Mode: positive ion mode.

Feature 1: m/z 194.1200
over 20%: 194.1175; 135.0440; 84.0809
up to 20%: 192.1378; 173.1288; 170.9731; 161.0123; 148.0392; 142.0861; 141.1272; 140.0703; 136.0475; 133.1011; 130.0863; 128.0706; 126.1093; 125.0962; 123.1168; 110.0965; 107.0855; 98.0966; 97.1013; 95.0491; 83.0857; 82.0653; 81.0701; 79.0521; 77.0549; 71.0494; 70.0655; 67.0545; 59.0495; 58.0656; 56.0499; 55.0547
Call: Low-mass fragments fit 59.0495 C3H7O+, 58.0656 C3H8N+, 56.0499 C3H6N+, 55.0547 C4H7+. Retention 1.6 min.

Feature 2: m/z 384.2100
over 20%: 384.2133 [precursor]; 338.2075 [C17H28N3O4+]; 110.0714 [C5H8N3+]
up to 20%: 366.2034 [C18H28N3O5+]; 339.2145 [C17H29N3O4+•]; 320.1967 [C17H26N3O3+]; 293.1861 [C16H25N2O3+]; 224.1591 [C8H22N3O4+]; 213.1235 [C10H17N2O3+]; 182.0809 [C9H12NO3+]; 169.0966 [C8H13N2O2+]; 164.0708 [C9H10NO2+]; 156.0770 [C6H10N3O2+]; 147.1128 [C6H15N2O2+]; 140.0682; 136.0761 [C8H10NO+]; 130.0862 [C6H12NO2+]; 129.1025 [C6H13N2O+]; 120.0807 [C8H10N+]; 116.0704 [C5H10NO2+]; 113.0710 [C5H9N2O+]; 112.0871 [C5H10N3+]; 111.0746; 95.0604 [C5H7N2+]; 86.0966 [C5H12N+]; 84.0810 [C5H10N+]; 84.0445 [C4H6NO+]; 72.0812 [C4H10N+]; 70.0655 [C4H8N+]
Call: Ion C18H30N3O6+, likely [M+H]+ of C18H29N3O6; structure open. Confidence 0.74. Retention 1.6 min.
Structure candidates for C18H29N3O6 [M+H]+, most likely first: CCCNC(=O)C1OC1C(=O)NC(C(=O)N1CCCC1C(=O)O)C(C)CC: 0.19 | none of these: 0.81

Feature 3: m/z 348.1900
over 20%: 199.1438 [C10H19N2O2+]; 171.1492 [C9H19N2O+]; 140.0681; 86.0965 [C5H12N+]; 84.0809 [C5H10N+]; 72.0811 [C4H10N+]
up to 20%: 348.1923 [precursor]; 264.0181; 261.1705; 249.1263; 172.1523; 170.0605 [C11H8NO+]; 156.0768 [C6H10N3O2+]; 150.0585; 147.1130 [C6H15N2O2+]; 136.0754 [C8H10NO+]; 130.0865 [C6H12NO2+]; 129.1021 [C6H13N2O+]; 120.0811 [C8H10N+]; 116.0706 [C5H10NO2+]; 110.0714 [C5H8N3+]; 104.0527; 84.0445 [C4H6NO+]; 74.0604 [C3H8NO+]; 73.0845; 70.0655 [C4H8N+]
Call: Best ion formula, uncertain: C18H26N3O4+. Another ion of the same compound would help confirm this. Confidence 0.54. Retention 1.6 min.

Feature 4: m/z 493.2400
over 20%: 493.2376 [precursor]; 380.1543; 86.0965 [C5H12N+]; 70.0655 [C4H8N+]
up to 20%: 381.1561; 363.1267 [C14H20N4NaO6+]; 335.1328; 252.0939; 234.0849 [C9H13N3NaO3+]; 214.0863 [C13H12NO2+]; 170.0611 [C11H8NO+]; 155.0434 [C4H8N2NaO3+]; 136.0761 [C8H10NO+]; 130.0861 [C6H12NO2+]; 129.1022 [C6H13N2O+]; 120.0807 [C8H10N+]; 110.0712 [C5H8N3+]; 84.0810 [C5H10N+]; 84.0447 [C4H6NO+]; 74.0603 [C3H8NO+]; 72.0811 [C4H10N+]
Call: Best ion formula, uncertain: C20H34N6NaO7+. Confidence 0.66. Retention 1.7 min.

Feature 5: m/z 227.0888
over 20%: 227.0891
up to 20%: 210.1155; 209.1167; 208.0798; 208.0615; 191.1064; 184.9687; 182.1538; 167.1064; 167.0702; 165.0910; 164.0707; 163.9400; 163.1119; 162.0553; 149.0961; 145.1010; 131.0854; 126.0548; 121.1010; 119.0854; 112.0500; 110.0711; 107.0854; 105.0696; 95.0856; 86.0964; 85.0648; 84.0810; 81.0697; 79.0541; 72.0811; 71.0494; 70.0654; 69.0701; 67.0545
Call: Low-mass fragments fit 112.0500 C4H6N3O+, 95.0856 C7H11+, 84.0810 C5H10N+, 81.0697 C6H9+, 72.0811 C4H10N+, 71.0494 C4H7O+, 70.0654 C4H8N+, 69.0701 C5H9+, 67.0545 C5H7+. Retention 1.5 min.

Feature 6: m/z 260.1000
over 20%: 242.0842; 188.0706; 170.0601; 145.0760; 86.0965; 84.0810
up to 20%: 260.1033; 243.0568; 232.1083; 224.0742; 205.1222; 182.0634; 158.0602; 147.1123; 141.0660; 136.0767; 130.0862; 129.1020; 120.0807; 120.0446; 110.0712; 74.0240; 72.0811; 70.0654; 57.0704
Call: Low-mass fragments fit 147.1123 C6H15N2O2+, 145.0760 C9H9N2+, 136.0767 C8H10NO+, 120.0807 C8H10N+, 86.0965 C5H12N+, 84.0810 C5H10N+, 74.0240 C2H4NO2+, 72.0811 C4H10N+, 70.0654 C4H8N+, 57.0704 C4H9+. Retention 1.4 min.

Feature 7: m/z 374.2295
over 20%: 199.1803 [C11H23N2O+]; 86.0965 [C5H12N+]
up to 20%: 261.1440 [C11H21N2O5+]; 227.1753 [C12H23N2O2+]; 200.1835; 148.0604 [C5H10NO4+]; 147.1127 [C6H15N2O2+]; 130.0863 [C6H12NO2+]; 129.1020 [C6H13N2O+]; 87.0996; 84.0808 [C5H10N+]; 72.0810 [C4H10N+]; 70.0654 [C4H8N+]
Call: [M+H]+ of C17H31N3O6; a weak lead is Ile-Ile-Glu, CCC(C)C(N)C(=O)NC(C(=O)NC(CCC(=O)O)C(=O)O)C(C)CC or something close to it. Confidence 0.51. Retention 1.4 min.
Structure candidates for C17H31N3O6 [M+H]+, most likely first: Ile-Ile-Glu, CCC(C)C(N)C(=O)NC(C(=O)NC(CCC(=O)O)C(=O)O)C(C)CC: 0.16 | Leu-Leu-Glu, CC(C)CC(N)C(=O)NC(CC(C)C)C(=O)NC(CCC(=O)O)C(=O)O: 0.10 | Ile-Leu-Glu, CCC(C)C(N)C(=O)NC(CC(C)C)C(=O)NC(CCC(=O)O)C(=O)O: 0.07 | Leu-Ile-Glu, CCC(C)C(NC(=O)C(N)CC(C)C)C(=O)NC(CCC(=O)O)C(=O)O: 0.05 | none of these: 0.62

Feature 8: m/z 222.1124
over 20%: 222.1125 [precursor]; 178.1227 [C11H16NO+]; 119.0492 [C8H7O+]; 84.0809 [C5H10N+]; 58.0656 [C3H8N+]
up to 20%: 199.9968; 179.1260; 176.0714 [C10H10NO2+]; 170.0597 [C11H8NO+]; 168.0741; 163.1232; 163.0749 [C10H11O2+]; 163.0389 [C9H7O3+]; 162.0548 [C9H8NO2+]; 159.0807 [C11H11O+]; 149.0960 [C10H13O+]; 140.0790; 135.0446 [C8H7O2+]; 133.0647 [C9H9O+]; 132.0811 [C9H10N+]; 130.0862 [C6H12NO2+]; 130.0650 [C9H8N+]; 129.1022; 123.1164 [C9H15+]; 121.1011; 120.0806 [C8H10N+]; 110.0712; 107.0856 [C8H11+]; 107.0492 [C7H7O+]; 102.0913 [C5H12NO+]; 91.0541 [C7H7+]; 90.9764; 86.0965 [C5H12N+]; 70.0655 [C4H8N+]; 67.0545 [C5H7+]; 59.0734
Call: Best ion formula, uncertain: C12H16NO3+. Confidence 0.74. Retention 1.6 min.

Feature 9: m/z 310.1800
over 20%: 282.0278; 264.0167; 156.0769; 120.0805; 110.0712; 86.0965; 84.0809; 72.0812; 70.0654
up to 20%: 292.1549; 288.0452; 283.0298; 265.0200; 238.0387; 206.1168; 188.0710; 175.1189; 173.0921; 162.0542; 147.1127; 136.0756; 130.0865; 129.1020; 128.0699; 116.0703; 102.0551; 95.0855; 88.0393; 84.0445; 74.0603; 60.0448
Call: Low-mass fragments fit 147.1127 C6H15N2O2+, 130.0865 C6H12NO2+, 120.0805 C8H10N+, 116.0703 C5H10NO2+, 102.0551 C4H8NO2+, 95.0855 C7H11+, 88.0393 C3H6NO2+, 86.0965 C5H12N+, 84.0809 C5H10N+, 84.0445 C4H6NO+, 74.0603 C3H8NO+, 72.0812 C4H10N+, 70.0654 C4H8N+. Retention 1.5 min.

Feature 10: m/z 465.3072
over 20%: 465.3071 [precursor]; 171.1493 [C9H19N2O+]; 130.0863 [C6H12NO2+]; 100.0757 [C5H10NO+]
up to 20%: 349.2104 [C19H29N2O4+]; 317.2548 [C15H33N4O3+]; 220.1333 [C13H18NO2+]; 201.1595 [C10H21N2O2+]; 130.0499 [C5H8NO3+]; 129.1020 [C6H13N2O+]; 126.0547 [C6H8NO2+]; 120.0808 [C8H10N+]; 110.0713 [C5H8N3+]; 101.0790; 86.0966 [C5H12N+]; 84.0810 [C5H10N+]; 84.0445 [C4H6NO+]; 72.0811 [C4H10N+]; 70.0655 [C4H8N+]
Call: Ion C24H41N4O5+, likely [M+H]+ of C24H40N4O5; structure open. Confidence 0.75. Retention 1.7 min.
Structure candidates for C24H40N4O5 [M+H]+, most likely first: CC(=O)NCCCNCCCCN(CCCNC(=O)C(C)O)C(=O)CCc1ccc(O)cc1 (in silico): 0.11 | none of these: 0.89

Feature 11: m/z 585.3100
over 20%: 549.2911 [C27H41N4O8+]; 531.2833 [C27H39N4O7+]; 501.2679; 310.1767 [C15H24N3O4+]; 309.1801 [C16H25N2O4+]; 291.1703 [C16H23N2O3+]; 261.1601 [C15H21N2O2+]; 230.1386 [C11H20NO4+]; 213.1233 [C10H17N2O3+]; 212.1283 [C11H18NO3+]; 194.1176 [C11H16NO2+]; 164.1069 [C10H14NO+]; 126.0550 [C6H8NO2+]; 116.0706 [C5H10NO2+]; 98.0600 [C5H8NO+]; 86.0967 [C5H12N+]; 70.0654 [C4H8N+]
up to 20%: 585.3099 [precursor]; 550.2940; 355.1880 [C17H27N2O6+]; 337.1755 [C17H25N2O5+]; 319.1658 [C17H23N2O4+]; 292.1735; 289.1541 [C16H21N2O3+]; 262.1637; 248.1488 [C11H22NO5+]; 231.1414; 214.1262; 211.1445 [C11H19N2O2+]; 195.1136 [C10H15N2O2+]; 156.0768 [C6H10N3O2+]; 138.0549 [C7H8NO2+]; 129.1023 [C6H13N2O+]; 128.0710 [C6H10NO2+]; 110.0713 [C5H8N3+]; 84.0809 [C5H10N+]
Call: Ion C27H45N4O10+, likely [M+H]+ of C27H44N4O10; structure open. Confidence 0.86. Retention 1.6 min.
Structure candidates for C27H44N4O10 [M+H]+, most likely first: CC(C)CC(NCC(=O)C(O)C(O)C(O)CO)C(=O)N1CCCC1C(=O)N1CCCC1C(=O)N1CCCC1C(=O)O (in silico): 0.11 | CCC(C)C(NCC(=O)C(O)C(O)C(O)CO)C(=O)N1CCCC1C(=O)N1CCCC1C(=O)N1CCCC1C(=O)O (in silico): 0.03 | none of these: 0.86

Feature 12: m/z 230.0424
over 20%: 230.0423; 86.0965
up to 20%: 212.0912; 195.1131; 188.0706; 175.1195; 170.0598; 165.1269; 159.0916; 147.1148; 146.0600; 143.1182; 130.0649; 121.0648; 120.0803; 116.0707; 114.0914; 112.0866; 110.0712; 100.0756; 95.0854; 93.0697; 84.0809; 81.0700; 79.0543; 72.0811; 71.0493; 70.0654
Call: The ion is C10H9NNaO4+. Another ion of the same compound would help confirm this. Retention 1.5 min.

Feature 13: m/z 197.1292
over 20%: 197.1275 [precursor]; 174.9852; 134.0963 [C9H12N+]; 84.0809 [C5H10N+]
up to 20%: 175.0274; 137.0598 [C8H9O2+]; 135.1000; 130.0863 [C6H12NO2+]; 125.1018; 110.0712; 109.0648 [C7H9O+]; 98.0597 [C5H8NO+]; 93.0699 [C7H9+]; 70.0654 [C4H8N+]; 58.0656 [C3H8N+]
Call: [M+H]+ of C10H16N2O2; best candidate, uncertain: alpha-Amino-1H-pyrrole-1-hexanoic acid, NC(CCCCn1cccc1)C(=O)O. Class: Carboxylic acids and derivatives. Confidence 0.58. Retention 1.4 min.
Structure candidates for C10H16N2O2 [M+H]+, most likely first: alpha-Amino-1H-pyrrole-1-hexanoic acid, NC(CCCCn1cccc1)C(=O)O: 0.58 | Amyclenomycin, NC1C=CC(CCC(N)C(=O)O)C=C1: 0.06 | none of these: 0.36

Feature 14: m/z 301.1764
over 20%: 301.1760 [precursor]; 243.1699 [C12H23N2O3+]; 230.1388 [C11H20NO4+]; 198.1487 [C11H20NO2+]; 184.1331 [C10H18NO2+]; 130.0864 [C6H12NO2+]; 116.0705 [C5H10NO2+]; 100.0505; 86.0965 [C5H12N+]; 84.0809 [C5H10N+]; 72.0810 [C4H10N+]; 70.0655 [C4H8N+]
up to 20%: 255.1692 [C13H23N2O3+]; 231.1418; 212.1281 [C11H18NO3+]; 187.1078 [C8H15N2O3+]; 185.1649 [C10H21N2O+]; 184.0427; 180.1384 [C11H18NO+]; 158.1174 [C8H16NO2+]; 157.1336 [C8H17N2O+]; 154.0610; 147.1127 [C6H15N2O2+]; 142.0863 [C7H12NO2+]; 137.0961 [C9H13O+]; 132.1019 [C6H14NO2+]; 129.1021 [C6H13N2O+]; 128.0707 [C6H10NO2+]; 120.0807 [C8H10N+]; 110.0714; 109.1012 [C8H13+]; 98.0599 [C5H8NO+]; 89.0597 [C4H9O2+]; 87.0552 [C3H7N2O+]; 84.0445 [C4H6NO+]; 74.0603 [C3H8NO+]
Call: Ion C14H25N2O5+, likely [M+H]+ of C14H24N2O5; structure open. Class: Carboxylic acids and derivatives. Confidence 0.90. Retention 1.6 min.

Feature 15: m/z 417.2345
over 20%: 417.2348 [precursor]; 338.2801; 175.1191 [C6H15N4O2+]; 136.0759 [C8H10NO+]; 86.0966 [C5H12N+]; 84.0809 [C5H10N+]; 72.0811 [C4H10N+]; 70.0655 [C4H8N+]
up to 20%: 399.2484; 384.2130; 320.2698; 285.0962 [C13H17O7+]; 264.1956 [C16H26NO2+]; 239.0701; 207.1125 [C11H15N2O2+]; 201.1236 [C9H17N2O3+]; 187.1087 [C8H15N2O3+]; 176.1227; 172.0605 [C7H10NO4+]; 158.0927 [C6H12N3O2+]; 156.0770 [C6H10N3O2+]; 147.1132 [C6H15N2O2+]; 130.0977 [C5H12N3O+]; 130.0866 [C6H12NO2+]; 129.1022 [C6H13N2O+]; 128.0704 [C6H10NO2+]; 116.0705 [C5H10NO2+]; 112.1120 [C7H14N+]; 112.0872 [C5H10N3+]; 110.0715 [C5H8N3+]; 102.0550 [C4H8NO2+]; 84.0446 [C4H6NO+]; 74.0604 [C3H8NO+]; 60.0561
Call: Ion C18H33N4O7+, likely [M+H]+ of C18H32N4O7; structure open. This scan alone may not settle the call. Confidence 0.85. Retention 1.6 min.

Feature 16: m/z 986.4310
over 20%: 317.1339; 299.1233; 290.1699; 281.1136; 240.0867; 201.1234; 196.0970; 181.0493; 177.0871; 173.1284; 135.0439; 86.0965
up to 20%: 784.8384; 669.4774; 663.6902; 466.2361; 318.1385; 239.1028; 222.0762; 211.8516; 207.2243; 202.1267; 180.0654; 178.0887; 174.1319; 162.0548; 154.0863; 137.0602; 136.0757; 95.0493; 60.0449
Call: Low-mass fragments fit 86.0965 C5H12N+, 60.0449 C2H6NO+. Retention 1.5 min.

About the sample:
Organism: Mus musculus
MS platform: Q Exactive
Preparation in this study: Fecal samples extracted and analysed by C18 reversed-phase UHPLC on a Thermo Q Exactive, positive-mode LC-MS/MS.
Material: feces
Treatment: control (no sleep disruption)
Strain: C57BL/6N
Medium: regular chow diet
Latitude and longitude as deposited: 42.06 N, 87.67 W
Time: before sleep disruption
Method: C18 RP UHPLC, Q Exactive, positive mode
Project: ONR MouseStudy
